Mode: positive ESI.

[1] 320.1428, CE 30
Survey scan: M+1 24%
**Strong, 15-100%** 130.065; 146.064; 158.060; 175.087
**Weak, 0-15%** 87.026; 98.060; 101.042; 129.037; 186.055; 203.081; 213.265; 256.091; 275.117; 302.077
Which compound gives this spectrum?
Tentative formulas, best first: C16H22N3O2S+ 0.77. The first would be C16H21N3O2S as [M+H]+. If C16H22N3O2S+: fragment formulas: 256.091 C14H14N3S+, 203.081 C11H11N2O2+, 186.055 C11H8NO2+, 175.087 C10H11N2O+, 158.060 C10H8NO+, 146.064 C6H12NOS+, 130.065 C9H8N+. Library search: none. RT 1.3 min.

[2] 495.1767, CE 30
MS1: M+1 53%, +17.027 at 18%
**Strong, 15-100%** 160.076 [C10H10NO+]
**Weak, 0-15%** 117.057; 128.049; 130.066; 145.053; 173.084; 287.118; 288.123 [C16H18NO4+]; 289.132; 319.145; 320.148; 348.108 [C17H18NO7+]
Best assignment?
Best ion formula, uncertain: C26H27N2O8+. RT 1.3 min.

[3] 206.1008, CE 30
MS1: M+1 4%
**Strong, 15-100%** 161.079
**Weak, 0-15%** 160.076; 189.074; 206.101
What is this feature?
Ion formula C11H13N2O2+; adduct and structure open. What was isolated is the M+1 isotope of that ion. RT 1.3 min.

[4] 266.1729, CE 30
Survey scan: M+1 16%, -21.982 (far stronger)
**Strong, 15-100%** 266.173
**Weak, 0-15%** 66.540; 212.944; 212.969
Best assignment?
Ion formula C13H25NNaO3+; adduct and structure open. This ion alone may not settle the call. RT 1.3 min.

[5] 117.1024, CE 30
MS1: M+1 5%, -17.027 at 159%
**Strong, 15-100%** 72.045 [C3H6NO+ loss of C2H7N]; 74.097 [C4H12N+ loss of HNCO]; 100.076 [C5H10NO+ loss of NH3]; 117.102 [C5H13N2O+ (precursor)]
Identity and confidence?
Likely 1,1-diethylurea, CCN(CC)C(N)=O (C5H12N2O, [M+H]+). Likely class: Organic carbonic acids and derivatives. RT 1.3 min.
Candidates for C5H12N2O [M+H]+, with the chance of each: 1,1-diethylurea, CCN(CC)C(N)=O: 0.75; something else: 0.25

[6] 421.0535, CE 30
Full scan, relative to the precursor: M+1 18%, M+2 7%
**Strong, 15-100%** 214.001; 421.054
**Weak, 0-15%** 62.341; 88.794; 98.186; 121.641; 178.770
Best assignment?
Ion formula C17H18KO10+; adduct and structure open. This ion alone may not settle the call. RT 1.3 min.

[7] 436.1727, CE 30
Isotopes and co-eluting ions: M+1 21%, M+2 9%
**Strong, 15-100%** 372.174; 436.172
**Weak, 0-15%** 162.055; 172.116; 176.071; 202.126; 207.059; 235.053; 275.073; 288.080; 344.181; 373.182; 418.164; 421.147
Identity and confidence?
Tentative formulas, best first: C21H30N3O3S2+ 0.46. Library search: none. RT 1.3 min.

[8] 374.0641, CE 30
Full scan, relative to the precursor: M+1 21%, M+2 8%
**Strong, 15-100%** 212.980 [C6H6KO6+]; 213.987; 343.046 [C15H14KNO6+•]; 374.064 [C16H17KNO7+ (precursor)]
**Weak, 0-15%** 99.994; 105.033; 198.128; 213.771; 304.217
What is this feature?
[M+K]+ of C16H17NO7; a weak lead is COn1cc(CC2(O)C(=O)OC3C(O)COC32O)c2ccccc21 or something close to it. This ion alone may not settle the call. RT 1.4 min.

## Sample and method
Organism: Arabidopsis thaliana
Instrument: Thermo Q Exactive HF hybrid Orbitrap
This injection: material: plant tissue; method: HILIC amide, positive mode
Data set: Arabidopsis Nit1 knockout metabolomics
